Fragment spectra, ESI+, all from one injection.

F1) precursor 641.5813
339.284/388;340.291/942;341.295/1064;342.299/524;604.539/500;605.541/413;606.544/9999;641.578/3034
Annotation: Neutral losses: H2O + NH3 to 606.544. Ranked ion formulas (unconfirmed): C38H77N2O5+ 0.80. If C38H77N2O5+: fragment formulas: 606.544 C38H72NO4+, 341.295 C23H37N2+. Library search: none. RT = 8.1 min

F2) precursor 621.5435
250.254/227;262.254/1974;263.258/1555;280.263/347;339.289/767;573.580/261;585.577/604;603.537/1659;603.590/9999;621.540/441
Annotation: Ion formula probably C39H73O5+. Much of the strong signal is not assigned to this ion. RT = 8.1 min

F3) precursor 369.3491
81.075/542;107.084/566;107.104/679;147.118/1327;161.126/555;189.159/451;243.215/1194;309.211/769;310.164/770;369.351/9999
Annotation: Fragments with one fitting formula: 147.118 C11H15+. Formula: undetermined. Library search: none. RT = 8.2 min

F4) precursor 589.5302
59.063/2477;147.113/187 <C6H15N2O2+>;221.120/153;369.354/692 <C27H45+>;370.359/1930 <C27H46+•>;589.530/9999 <C37H69N2O3+ (precursor)>
Annotation: The ion is C37H69N2O3+. Another ion of the same compound would help confirm this. (p = 0.95). RT = 8.2 min

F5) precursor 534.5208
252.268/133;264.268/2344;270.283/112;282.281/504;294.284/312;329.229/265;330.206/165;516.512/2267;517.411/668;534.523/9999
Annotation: Neutral losses: H2O to 516.512. Ranked ion formulas (unconfirmed): C35H68NO2+ 0.83. If C35H68NO2+: main product ions: 516.512 C35H66NO+, 282.281 C18H36NO+, 264.268 C18H34N+, 252.268 C17H34N+. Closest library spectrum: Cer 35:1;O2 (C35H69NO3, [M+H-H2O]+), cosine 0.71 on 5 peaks; too weak to name it. RT = 8.5 min

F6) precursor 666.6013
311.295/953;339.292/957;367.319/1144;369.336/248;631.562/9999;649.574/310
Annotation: The ion is C41H80NO5+. RT = 8.5 min

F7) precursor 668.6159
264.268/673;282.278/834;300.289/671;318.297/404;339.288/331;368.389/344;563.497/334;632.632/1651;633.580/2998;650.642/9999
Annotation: The ion is C41H82NO5+. RT = 8.6 min

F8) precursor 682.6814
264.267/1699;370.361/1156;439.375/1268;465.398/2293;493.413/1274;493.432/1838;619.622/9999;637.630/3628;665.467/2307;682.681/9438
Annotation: Ranked ion formulas (unconfirmed): C47H88NO+ 0.24. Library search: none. RT = 8.7 min

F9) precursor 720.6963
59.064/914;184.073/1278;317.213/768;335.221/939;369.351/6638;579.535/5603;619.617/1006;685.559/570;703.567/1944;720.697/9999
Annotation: Ranked ion formulas (unconfirmed): C45H90N3O3+ 0.51. The first would be C45H89N3O3 as [M+H]+. If C45H90N3O3+: fragment formulas: 619.617 C40H79N2O2+, 369.351 C27H45+, 317.213 C20H29O3+. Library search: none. RT = 8.7 min

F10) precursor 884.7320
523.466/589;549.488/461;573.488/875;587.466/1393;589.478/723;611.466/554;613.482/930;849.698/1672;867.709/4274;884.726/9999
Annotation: Neutral losses: NH3 to 867.709, H2O + NH3 to 849.698. Formula: undetermined. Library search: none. RT = 8.9 min

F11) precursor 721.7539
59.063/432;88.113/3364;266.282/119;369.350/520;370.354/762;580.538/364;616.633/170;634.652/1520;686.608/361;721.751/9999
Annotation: Fragments with one fitting formula: 88.113 C5H14N+. Ranked ion formulas (unconfirmed): C47H97N2O2+ 0.42. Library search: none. RT = 9.0 min

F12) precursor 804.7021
88.113/5237;184.073/2607 <C9H12O4+•>;413.266/2274 <C26H37O4+>;414.267/2185;493.427/4492 <C31H57O4+>;573.487/4325 <C37H65O4+>;575.504/9999 <C37H67O4+>;601.524/1873 <C39H69O4+>;621.487/3572;745.472/3437
Annotation: Ion formula probably C50H94NO6+. A better scan would help confirm this. (p = 0.81). RT = 9.0 min

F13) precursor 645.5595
147.118/296;161.132/260;175.149/218;243.210/218;277.217/603 <C18H29O2+>;287.270/209;367.335/1369 <C27H43+>;369.352/9999 <C27H45+>;645.559/6982 <C45H73O2+ (precursor)>
Annotation: A weak lead: CE 18:4, C45H72O2, [M+H]+. (p = 0.60). RT = 9.0 min

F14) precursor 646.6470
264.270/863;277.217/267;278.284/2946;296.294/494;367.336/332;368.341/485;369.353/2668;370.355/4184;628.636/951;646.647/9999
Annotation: Ion formula probably C43H84NO2+. RT = 9.0 min

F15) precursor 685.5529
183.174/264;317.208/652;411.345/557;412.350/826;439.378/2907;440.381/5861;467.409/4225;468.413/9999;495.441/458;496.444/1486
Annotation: The ion is C45H74NaO3+. Another ion of the same compound would help confirm this. Much of the strong signal is not assigned to this ion. RT = 9.0 min

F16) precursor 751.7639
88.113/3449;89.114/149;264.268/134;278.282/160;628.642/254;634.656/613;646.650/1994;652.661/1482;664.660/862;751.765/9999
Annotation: Fragments with one fitting formula: 88.113 C5H14N+. Ranked ion formulas (unconfirmed): C48H99N2O3+ 0.31. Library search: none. RT = 9.0 min

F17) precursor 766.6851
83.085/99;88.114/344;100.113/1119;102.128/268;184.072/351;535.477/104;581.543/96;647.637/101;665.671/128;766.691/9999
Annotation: Fragments with one fitting formula: 102.128 C6H16N+, 100.113 C6H14N+, 83.085 C6H11+. Formula: undetermined. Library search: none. RT = 9.1 min

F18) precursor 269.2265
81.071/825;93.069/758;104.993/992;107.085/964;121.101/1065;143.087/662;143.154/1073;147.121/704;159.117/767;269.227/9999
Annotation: Ion formula probably C20H29+. RT = 9.1 min

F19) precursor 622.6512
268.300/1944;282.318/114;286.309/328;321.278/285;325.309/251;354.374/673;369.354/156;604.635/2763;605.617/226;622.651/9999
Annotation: The ion is C41H84NO2+. A better scan would help confirm this. RT = 9.1 min

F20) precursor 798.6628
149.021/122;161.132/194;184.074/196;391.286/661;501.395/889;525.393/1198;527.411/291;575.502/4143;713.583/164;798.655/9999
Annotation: Formula: undetermined. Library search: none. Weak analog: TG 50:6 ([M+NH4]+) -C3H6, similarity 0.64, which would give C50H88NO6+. RT = 9.3 min

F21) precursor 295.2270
81.071/660;93.071/713 <C7H9+>;95.088/549;107.087/576 <C8H11+>;133.101/530 <C10H13+>;162.098/1064;179.142/2771 <C12H19O+>;277.218/9999 <C18H29O2+>;278.211/726;295.225/6454 <C18H31O3+ (precursor)>
Annotation: A weak lead: FA 18:3;O, C18H30O3, [M+H]+. (p = 0.58). RT = 9.4 min

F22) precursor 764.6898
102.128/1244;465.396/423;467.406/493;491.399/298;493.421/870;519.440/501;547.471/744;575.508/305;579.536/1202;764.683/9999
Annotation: Fragments with one fitting formula: 102.128 C6H16N+. Formula: undetermined. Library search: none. RT = 9.4 min

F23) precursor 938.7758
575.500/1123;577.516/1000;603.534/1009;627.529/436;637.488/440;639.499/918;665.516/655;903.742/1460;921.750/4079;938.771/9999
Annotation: Neutral losses: NH3 to 921.750, H2O + NH3 to 903.742. Formula: undetermined. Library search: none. RT = 9.4 min

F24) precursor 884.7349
88.113/277;573.487/4040 <C37H65O4+>;575.502/5976 <C37H67O4+>;599.500/208;601.519/570 <C39H69O4+>;611.466/234;625.519/472 <C41H69O4+>;849.695/225;867.704/1966 <C55H95O7+>;884.736/9999 <C55H98NO7+ (precursor)>
Annotation: Ion formula probably C55H98NO7+. RT = 9.5 min

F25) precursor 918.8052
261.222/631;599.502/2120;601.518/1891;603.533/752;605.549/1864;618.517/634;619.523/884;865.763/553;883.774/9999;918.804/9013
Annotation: Neutral losses: H2O + NH3 to 883.774. Formula: undetermined. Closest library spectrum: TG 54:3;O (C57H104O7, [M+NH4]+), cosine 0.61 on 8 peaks; too weak to name it. RT = 9.5 min

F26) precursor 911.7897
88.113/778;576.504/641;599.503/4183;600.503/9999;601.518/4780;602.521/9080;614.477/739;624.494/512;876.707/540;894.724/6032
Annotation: Ion formula probably C58H104NO6+. The selected precursor is its M+1 isotope peak. (p = 0.73). RT = 9.6 min

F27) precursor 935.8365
88.113/660 <C5H14N+>;589.473/425;601.528/387;623.500/1603 <C36H67N2O6+>;624.508/3503 <C36H68N2O6+•>;626.524/526;636.535/398 <C39H72O6+•>;875.626/466;918.730/1377;935.837/9999 <C57H111N2O7+ (precursor)>
Annotation: Ion formula probably C57H111N2O7+. Another ion of the same compound would help confirm this. (p = 0.89). RT = 9.6 min

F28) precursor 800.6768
161.131/199;184.073/428;501.392/939 <C32H53O4+>;520.505/181;527.407/1495 <C34H55O4+>;577.516/4716 <C37H69O4+>;600.509/117;795.651/227;800.674/9999 <C50H90NO6+ (precursor)>
Annotation: Ion formula probably C50H90NO6+. RT = 9.6 min

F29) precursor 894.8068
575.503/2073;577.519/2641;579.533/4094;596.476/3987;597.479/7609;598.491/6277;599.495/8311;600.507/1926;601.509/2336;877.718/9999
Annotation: Ion formula probably C55H106NO7+. The selected precursor is its M+2 isotope peak. RT = 9.7 min

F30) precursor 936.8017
88.114/1207;337.276/294;339.291/575 <C21H39O3+>;575.502/340;601.521/1183 <C39H69O4+>;615.499/973 <C39H67O5+>;623.504/1516 <C41H67O4+>;625.520/9999 <C41H69O4+>;627.534/481 <C41H71O4+>;919.736/3046
Annotation: Ion formula probably C60H106NO6+. (p = 0.81). RT = 9.7 min

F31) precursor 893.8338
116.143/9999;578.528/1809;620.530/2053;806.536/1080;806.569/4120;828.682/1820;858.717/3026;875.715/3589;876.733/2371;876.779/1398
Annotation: Ion formula probably C56H110NO6+. The selected precursor is its M+1 isotope peak. RT = 10.0 min

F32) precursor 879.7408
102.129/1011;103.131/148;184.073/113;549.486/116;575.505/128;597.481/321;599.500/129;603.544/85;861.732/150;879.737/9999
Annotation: Ion formula probably C55H100NaO6+. RT = 10.1 min

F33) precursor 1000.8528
88.114/1997;102.094/1260;102.128/1330 <C6H16N+>;116.144/9999 <C7H18N+>;117.147/2407;653.550/1183 <C41H74NaO4+>;655.567/2926 <C41H76NaO4+>;699.541/1591;895.868/3152 <C57H115O6+>;983.822/1117 <C60H112NaO8+>
Annotation: Ion formula probably C60H115NNaO8+. Another ion of the same compound would help confirm this. (p = 0.52). RT = 10.4 min

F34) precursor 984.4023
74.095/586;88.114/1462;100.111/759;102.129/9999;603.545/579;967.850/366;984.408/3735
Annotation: Fragments with one fitting formula: 102.129 C6H16N+, 100.111 C6H14N+. Formula: undetermined. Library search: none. RT = 10.5 min

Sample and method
Method: positive mode
Run type: pooled QC
Study: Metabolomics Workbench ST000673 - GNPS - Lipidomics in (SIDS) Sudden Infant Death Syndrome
Tags: Metabolomics Workbench, ST000673, MS analysis
